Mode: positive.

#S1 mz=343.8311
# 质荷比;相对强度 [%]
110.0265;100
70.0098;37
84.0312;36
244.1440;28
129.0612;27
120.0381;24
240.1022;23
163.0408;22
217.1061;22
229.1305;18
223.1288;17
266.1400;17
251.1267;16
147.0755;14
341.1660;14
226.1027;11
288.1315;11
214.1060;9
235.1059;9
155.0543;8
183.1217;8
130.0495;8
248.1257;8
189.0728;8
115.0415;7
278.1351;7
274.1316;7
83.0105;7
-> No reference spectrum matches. Formula: undetermined. RT 201 s.

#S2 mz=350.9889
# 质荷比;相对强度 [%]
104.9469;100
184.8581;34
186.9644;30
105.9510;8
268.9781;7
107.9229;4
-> Likely inorganic or metal-containing ion. (p = 0.80). RT 358 s.

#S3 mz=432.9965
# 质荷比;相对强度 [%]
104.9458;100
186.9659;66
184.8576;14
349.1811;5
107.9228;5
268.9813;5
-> Likely inorganic or metal-containing ion. (p = 0.80). RT 353 s.

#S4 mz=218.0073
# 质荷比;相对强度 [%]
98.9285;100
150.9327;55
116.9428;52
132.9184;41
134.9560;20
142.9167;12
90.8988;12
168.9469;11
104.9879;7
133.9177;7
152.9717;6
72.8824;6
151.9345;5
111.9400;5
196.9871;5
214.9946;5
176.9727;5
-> Likely inorganic or metal-containing ion. (p = 0.80). RT 113 s.

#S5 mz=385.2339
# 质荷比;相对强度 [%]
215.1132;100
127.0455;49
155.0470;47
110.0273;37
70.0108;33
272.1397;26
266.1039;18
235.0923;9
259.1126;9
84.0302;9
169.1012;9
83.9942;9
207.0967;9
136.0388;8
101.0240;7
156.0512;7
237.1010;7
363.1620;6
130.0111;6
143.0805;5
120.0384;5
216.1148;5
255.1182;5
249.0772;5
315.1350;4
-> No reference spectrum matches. Formula: undetermined. RT 158 s.

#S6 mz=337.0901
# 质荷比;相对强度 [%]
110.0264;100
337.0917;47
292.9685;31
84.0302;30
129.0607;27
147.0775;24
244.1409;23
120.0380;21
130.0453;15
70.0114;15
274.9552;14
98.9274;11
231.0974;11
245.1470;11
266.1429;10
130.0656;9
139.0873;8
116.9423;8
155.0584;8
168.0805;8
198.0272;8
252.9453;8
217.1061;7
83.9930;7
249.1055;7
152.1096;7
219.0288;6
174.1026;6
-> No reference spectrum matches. Formula: undetermined. RT 231 s.

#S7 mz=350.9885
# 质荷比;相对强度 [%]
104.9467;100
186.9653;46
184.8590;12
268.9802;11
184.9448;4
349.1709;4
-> Likely inorganic or metal-containing ion. (p = 0.80). RT 352 s.

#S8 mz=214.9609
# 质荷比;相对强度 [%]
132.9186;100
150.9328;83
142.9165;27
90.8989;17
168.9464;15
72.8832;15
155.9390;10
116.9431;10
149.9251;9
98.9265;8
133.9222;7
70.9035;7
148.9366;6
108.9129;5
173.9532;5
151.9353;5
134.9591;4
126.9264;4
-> Likely inorganic or metal-containing ion. (p = 0.80). RT 109 s.

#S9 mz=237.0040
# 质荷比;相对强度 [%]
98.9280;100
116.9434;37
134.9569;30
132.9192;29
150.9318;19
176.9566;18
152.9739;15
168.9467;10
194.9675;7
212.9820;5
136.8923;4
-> Likely inorganic or metal-containing ion. (p = 0.80). RT 107 s.

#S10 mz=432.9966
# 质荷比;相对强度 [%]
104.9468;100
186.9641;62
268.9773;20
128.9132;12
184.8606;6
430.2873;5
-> Likely inorganic or metal-containing ion. (p = 0.80). RT 341 s.

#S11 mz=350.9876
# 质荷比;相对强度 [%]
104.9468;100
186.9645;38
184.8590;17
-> Likely inorganic or metal-containing ion. (p = 0.80). RT 356 s.

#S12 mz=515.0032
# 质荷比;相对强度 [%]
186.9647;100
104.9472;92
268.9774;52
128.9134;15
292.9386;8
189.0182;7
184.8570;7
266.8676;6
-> Likely inorganic or metal-containing ion. (p = 0.80). RT 354 s.

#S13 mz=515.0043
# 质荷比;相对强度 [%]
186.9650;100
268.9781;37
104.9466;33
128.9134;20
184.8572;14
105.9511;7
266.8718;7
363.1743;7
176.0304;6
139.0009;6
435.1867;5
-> Likely inorganic or metal-containing ion. (p = 0.80). RT 357 s.

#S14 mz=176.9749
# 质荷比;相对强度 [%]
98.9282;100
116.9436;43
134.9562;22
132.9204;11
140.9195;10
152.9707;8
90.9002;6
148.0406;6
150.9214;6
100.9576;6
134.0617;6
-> Likely inorganic or metal-containing ion. This scan alone may not settle the call. (p = 0.74). RT 115 s.

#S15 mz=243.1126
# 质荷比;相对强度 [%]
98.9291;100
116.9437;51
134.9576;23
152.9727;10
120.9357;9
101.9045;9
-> Likely inorganic or metal-containing ion. (p = 0.80). RT 295 s.

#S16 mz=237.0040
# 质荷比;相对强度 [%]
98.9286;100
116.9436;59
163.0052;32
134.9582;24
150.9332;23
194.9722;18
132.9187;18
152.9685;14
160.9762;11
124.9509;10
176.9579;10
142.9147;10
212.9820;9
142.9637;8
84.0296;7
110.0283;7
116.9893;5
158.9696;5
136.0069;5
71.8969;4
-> Likely inorganic or metal-containing ion. (p = 0.80). RT 128 s.

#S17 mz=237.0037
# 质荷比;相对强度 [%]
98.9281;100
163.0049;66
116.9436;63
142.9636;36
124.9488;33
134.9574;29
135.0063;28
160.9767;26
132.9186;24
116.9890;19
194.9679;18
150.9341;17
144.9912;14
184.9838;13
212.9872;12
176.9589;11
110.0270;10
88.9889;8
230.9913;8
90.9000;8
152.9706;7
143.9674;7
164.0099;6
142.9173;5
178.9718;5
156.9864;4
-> Likely inorganic or metal-containing ion. (p = 0.80). RT 127 s.

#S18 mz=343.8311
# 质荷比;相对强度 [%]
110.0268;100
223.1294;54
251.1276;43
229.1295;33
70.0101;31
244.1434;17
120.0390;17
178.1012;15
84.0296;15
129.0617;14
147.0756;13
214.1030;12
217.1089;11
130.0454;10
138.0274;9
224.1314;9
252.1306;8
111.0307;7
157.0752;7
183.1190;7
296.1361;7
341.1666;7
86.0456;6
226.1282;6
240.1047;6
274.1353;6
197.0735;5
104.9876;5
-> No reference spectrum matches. Formula: undetermined. RT 197 s.

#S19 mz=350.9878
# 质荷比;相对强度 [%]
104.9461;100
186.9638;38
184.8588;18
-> Likely inorganic or metal-containing ion. (p = 0.80). RT 360 s.

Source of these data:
Source: Bacteroides thetaiotaomicron
Acquired on: impact HD
Study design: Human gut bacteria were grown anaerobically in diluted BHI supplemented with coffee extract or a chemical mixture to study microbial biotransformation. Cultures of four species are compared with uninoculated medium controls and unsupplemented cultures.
Treatment: coffee extract
Time: 48 h
Setting: anaerobic
Extract: 50% methanol-water
Medium: diluted BHI
Strain: VPI-5482
Data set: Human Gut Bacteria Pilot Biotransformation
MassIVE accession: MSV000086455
